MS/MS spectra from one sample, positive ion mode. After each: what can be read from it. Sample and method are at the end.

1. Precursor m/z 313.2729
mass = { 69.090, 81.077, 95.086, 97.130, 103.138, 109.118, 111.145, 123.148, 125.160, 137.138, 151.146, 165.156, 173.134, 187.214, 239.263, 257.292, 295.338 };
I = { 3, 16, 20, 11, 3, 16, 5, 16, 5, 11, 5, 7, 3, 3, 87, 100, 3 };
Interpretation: Ion formula probably C19H37O3+. tR 3829 s.

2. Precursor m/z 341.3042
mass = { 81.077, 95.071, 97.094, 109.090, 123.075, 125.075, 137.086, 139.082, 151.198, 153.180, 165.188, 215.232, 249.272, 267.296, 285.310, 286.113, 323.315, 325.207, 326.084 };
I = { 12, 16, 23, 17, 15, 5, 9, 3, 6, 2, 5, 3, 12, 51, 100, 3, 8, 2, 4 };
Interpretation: Ion formula probably C21H41O3+. A better scan would help confirm this. tR 3829 s.

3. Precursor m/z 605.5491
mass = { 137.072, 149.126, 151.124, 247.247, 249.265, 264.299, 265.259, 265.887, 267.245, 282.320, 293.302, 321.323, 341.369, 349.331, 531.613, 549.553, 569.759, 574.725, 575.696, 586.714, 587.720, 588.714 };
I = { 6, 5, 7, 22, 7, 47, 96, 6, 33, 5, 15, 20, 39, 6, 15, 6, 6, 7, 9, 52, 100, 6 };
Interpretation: Ion formula C39H73O4+; adduct and structure open. A better scan would help confirm this. tR 3836 s.

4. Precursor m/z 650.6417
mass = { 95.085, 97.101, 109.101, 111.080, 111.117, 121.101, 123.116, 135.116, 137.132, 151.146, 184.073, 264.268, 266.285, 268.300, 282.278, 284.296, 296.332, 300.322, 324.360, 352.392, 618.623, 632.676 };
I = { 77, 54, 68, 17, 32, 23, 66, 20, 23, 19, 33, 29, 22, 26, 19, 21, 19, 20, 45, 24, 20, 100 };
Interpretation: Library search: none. No formula scored well. By mass alone: 137.132 C10H17+, 135.116 C10H15+, 123.116 C9H15+, 121.101 C9H13+, 111.117 C8H15+, 109.101 C8H13+, 97.101 C7H13+, 95.085 C7H11+. tR 3844 s.

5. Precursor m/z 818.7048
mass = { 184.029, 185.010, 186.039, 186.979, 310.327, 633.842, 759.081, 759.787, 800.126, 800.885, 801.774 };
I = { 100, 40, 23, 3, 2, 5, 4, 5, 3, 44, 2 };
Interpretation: Ion formula probably C46H97N3O6P+. A better scan would help confirm this. (p = 0.56). tR 3861 s.
Fragment ions: 185.010 = C6H6N2O3P+

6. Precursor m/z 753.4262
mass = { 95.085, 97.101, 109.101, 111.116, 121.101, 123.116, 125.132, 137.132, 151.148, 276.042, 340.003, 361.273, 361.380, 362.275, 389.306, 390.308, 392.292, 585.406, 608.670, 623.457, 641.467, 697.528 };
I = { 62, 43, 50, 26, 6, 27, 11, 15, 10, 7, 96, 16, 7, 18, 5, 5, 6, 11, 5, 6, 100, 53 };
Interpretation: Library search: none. No formula scored well. By mass alone: 151.148 C11H19+, 137.132 C10H17+, 125.132 C9H17+, 123.116 C9H15+, 121.101 C9H13+, 111.116 C8H15+, 109.101 C8H13+, 97.101 C7H13+, 95.085 C7H11+. tR 3862 s.

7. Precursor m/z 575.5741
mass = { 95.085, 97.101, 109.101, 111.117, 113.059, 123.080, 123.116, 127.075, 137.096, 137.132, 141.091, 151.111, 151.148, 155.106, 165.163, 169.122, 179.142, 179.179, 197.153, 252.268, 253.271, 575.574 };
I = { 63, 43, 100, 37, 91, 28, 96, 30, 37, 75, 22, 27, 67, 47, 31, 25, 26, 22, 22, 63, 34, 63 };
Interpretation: Ion formula probably C39H75O2+. (p = 0.56). tR 3865 s.
Fragment ions: 575.574 = precursor | 197.153 = C12H21O2+ | 179.179 = C13H23+ | 179.142 = C12H19O+ | 169.122 = C10H17O2+ | 165.163 = C12H21+ | 155.106 = C9H15O2+ | 151.148 = C11H19+ | 151.111 = C10H15O+ | 141.091 = C8H13O2+ | 137.132 = C10H17+ | 137.096 = C9H13O+ | 127.075 = C7H11O2+ | 123.116 = C9H15+ | 123.080 = C8H11O+ | 113.059 = C6H9O2+ | 111.117 = C8H15+ | 109.101 = C8H13+ | 97.101 = C7H13+ | 95.085 = C7H11+

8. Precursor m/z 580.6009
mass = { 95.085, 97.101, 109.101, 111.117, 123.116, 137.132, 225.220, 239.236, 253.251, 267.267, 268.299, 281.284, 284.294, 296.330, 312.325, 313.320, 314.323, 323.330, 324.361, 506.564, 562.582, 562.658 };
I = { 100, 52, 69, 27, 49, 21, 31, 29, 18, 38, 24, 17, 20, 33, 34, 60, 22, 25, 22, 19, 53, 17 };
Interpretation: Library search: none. No formula scored well. By mass alone: 137.132 C10H17+, 123.116 C9H15+, 111.117 C8H15+, 109.101 C8H13+, 97.101 C7H13+, 95.085 C7H11+. tR 3884 s.

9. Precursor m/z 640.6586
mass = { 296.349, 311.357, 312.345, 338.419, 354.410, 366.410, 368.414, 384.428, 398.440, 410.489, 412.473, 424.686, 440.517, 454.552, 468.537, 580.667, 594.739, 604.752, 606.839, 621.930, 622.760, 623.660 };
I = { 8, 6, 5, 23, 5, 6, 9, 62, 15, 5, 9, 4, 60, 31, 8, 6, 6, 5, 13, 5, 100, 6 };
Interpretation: Ion formula probably C41H86NO3+. A better scan would help confirm this. tR 3888 s.

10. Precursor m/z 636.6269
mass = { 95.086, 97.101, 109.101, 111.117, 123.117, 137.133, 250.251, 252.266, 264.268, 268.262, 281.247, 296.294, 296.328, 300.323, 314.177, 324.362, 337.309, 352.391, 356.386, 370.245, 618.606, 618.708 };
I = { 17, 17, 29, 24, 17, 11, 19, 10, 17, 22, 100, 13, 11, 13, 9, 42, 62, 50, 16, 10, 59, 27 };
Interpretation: Likely the lipid Cer 41:1;O2 (C41H81NO3, [M+H]+). (p = 0.88). tR 3901 s.
Fragment ions: 356.386 = C23H50NO+ | 352.391 = C24H50N+ | 337.309 = C22H41O2+ | 324.362 = C22H46N+ | 296.328 = C20H42N+ | 296.294 = C19H38NO+ | 281.247 = C18H33O2+ | 268.262 = C17H34NO+ | 264.268 = C18H34N+ | 252.266 = C17H34N+ | 250.251 = C17H32N+ | 137.133 = C10H17+ | 123.117 = C9H15+ | 111.117 = C8H15+ | 109.101 = C8H13+ | 97.101 = C7H13+ | 95.086 = C7H11+

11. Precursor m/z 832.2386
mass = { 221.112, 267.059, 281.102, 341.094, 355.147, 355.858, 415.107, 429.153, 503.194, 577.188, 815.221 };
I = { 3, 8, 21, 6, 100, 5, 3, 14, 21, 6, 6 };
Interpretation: Likely siloxane background ion. A better scan would help confirm this. (p = 0.93). tR 3903 s.

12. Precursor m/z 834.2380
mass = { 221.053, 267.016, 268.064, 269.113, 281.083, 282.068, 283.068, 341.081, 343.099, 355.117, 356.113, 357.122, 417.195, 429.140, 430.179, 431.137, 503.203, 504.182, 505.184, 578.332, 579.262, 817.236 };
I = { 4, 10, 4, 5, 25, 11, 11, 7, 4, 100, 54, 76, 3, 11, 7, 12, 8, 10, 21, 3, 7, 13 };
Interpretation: Likely siloxane background ion. A better scan would help confirm this. (p = 0.93). tR 3907 s.

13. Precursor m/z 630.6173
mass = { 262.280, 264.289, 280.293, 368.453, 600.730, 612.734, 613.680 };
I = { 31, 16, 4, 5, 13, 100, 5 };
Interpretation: Likely inorganic or metal-containing ion. A better scan would help confirm this. (p = 0.78). tR 3909 s.

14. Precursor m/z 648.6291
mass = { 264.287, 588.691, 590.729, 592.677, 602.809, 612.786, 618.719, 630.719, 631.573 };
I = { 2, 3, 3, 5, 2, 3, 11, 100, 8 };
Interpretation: Ion formula probably C42H82NO3+. Another ion of the same compound would help confirm this. tR 3910 s.

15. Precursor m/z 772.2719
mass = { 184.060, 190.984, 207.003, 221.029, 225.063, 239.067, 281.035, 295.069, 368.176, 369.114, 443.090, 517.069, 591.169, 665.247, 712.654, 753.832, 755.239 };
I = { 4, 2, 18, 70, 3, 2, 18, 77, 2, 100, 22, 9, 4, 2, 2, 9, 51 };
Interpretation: Likely siloxane background ion. A better scan would help confirm this. (p = 0.93). tR 3916 s.

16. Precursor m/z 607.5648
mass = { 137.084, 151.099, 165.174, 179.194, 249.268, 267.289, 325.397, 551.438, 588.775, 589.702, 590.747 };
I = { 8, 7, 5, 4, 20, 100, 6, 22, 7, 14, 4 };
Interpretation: Ion formula probably C39H75O4+. A better scan would help confirm this. tR 3923 s.

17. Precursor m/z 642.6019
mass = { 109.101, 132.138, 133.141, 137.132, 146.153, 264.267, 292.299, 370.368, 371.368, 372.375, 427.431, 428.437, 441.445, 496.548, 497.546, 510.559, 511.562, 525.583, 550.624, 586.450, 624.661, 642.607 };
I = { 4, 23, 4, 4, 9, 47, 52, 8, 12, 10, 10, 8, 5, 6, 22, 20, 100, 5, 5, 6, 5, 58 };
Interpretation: Ion formula probably C39H80NO5+. (p = 0.73). tR 3923 s.
Fragment ions: 642.607 = precursor | 510.559 = C34H72NO+ | 496.548 = C33H70NO+ | 370.368 = C23H48NO2+ | 292.299 = C20H38N+ | 264.267 = C18H34N+ | 146.153 = C8H20NO+ | 137.132 = C10H17+ | 132.138 = C7H18NO+ | 109.101 = C8H13+

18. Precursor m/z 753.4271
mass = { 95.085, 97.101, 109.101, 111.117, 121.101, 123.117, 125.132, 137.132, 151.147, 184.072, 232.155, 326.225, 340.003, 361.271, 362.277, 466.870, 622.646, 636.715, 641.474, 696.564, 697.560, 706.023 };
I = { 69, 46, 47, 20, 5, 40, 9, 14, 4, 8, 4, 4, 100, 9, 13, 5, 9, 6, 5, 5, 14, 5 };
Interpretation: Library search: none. No formula scored well. By mass alone: 137.132 C10H17+, 125.132 C9H17+, 123.117 C9H15+, 121.101 C9H13+, 111.117 C8H15+, 109.101 C8H13+, 97.101 C7H13+, 95.085 C7H11+. tR 3926 s.

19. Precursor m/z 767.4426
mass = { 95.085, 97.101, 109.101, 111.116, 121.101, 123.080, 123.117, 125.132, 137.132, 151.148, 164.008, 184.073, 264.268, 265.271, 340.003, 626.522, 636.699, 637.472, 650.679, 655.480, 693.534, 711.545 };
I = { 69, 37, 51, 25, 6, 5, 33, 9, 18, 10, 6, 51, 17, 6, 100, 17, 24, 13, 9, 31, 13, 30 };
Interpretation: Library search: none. No formula scored well. By mass alone: 151.148 C11H19+, 137.132 C10H17+, 125.132 C9H17+, 123.117 C9H15+, 121.101 C9H13+, 111.116 C8H15+, 109.101 C8H13+, 97.101 C7H13+, 95.085 C7H11+. tR 3928 s.

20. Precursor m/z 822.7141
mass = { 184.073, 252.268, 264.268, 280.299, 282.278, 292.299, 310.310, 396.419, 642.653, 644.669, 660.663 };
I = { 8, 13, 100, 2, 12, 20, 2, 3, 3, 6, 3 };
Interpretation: A weak lead: HexCer 44:1;O2, C50H97NO8, [M+H-H2O]+. (p = 0.51). tR 3933 s.
Fragment ions: 644.669 = C44H86NO+ | 292.299 = C20H38N+ | 282.278 = C18H36NO+ | 264.268 = C18H34N+ | 252.268 = C17H34N+

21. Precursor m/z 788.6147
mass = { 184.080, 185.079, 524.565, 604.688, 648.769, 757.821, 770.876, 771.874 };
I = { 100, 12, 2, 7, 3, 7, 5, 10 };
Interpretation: Ion formula probably C44H87NO8P+. tR 3936 s.

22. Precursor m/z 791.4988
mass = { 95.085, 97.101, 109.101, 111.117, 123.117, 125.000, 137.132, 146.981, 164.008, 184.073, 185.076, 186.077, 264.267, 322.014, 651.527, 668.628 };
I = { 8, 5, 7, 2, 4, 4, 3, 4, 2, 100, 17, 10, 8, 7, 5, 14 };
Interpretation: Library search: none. No formula scored well. By mass alone: 109.101 C8H13+, 97.101 C7H13+, 95.085 C7H11+. tR 3937 s.

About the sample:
Sample origin: Homo sapiens
MS platform: LTQ Orbitrap Velos
Sample metadata: method: lipidomics LC-MS/MS, HSST3 column, positive mode; material: primary lung fibroblasts; treatment: mock infection (control); time: 12 h
Project: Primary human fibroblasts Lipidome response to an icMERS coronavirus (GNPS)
